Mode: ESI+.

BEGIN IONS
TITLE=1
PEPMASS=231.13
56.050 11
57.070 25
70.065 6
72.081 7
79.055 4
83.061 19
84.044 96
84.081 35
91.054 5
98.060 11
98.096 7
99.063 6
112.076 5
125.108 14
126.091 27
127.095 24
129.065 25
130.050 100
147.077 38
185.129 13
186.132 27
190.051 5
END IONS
By mass alone: 72.081 C4H10N+, 57.070 C4H9+. RT 4.5 min.

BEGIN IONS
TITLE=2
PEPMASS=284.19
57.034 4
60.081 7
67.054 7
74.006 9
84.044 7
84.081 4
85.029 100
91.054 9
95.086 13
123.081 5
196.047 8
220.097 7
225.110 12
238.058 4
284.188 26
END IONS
By mass alone: 95.086 C7H11+, 91.054 C7H7+, 84.044 C4H6NO+, 67.054 C5H7+, 60.081 C3H10N+. RT 4.5 min.

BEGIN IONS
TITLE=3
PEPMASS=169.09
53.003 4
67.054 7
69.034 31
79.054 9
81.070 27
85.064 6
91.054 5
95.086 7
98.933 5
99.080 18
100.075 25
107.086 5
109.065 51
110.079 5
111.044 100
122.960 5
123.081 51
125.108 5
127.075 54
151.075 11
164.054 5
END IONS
Unassigned. RT 4.5 min.

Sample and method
Organism: Homo sapiens
Mass spectrometer: Q Exactive
Smoking: NonSmoker
Method: pHILIC, Q Exactive, positive mode MS/MS
Extract: chloroform/methanol/water (1:3:1)
Material: urine
Clinical group: resistant hypertension patients
Study: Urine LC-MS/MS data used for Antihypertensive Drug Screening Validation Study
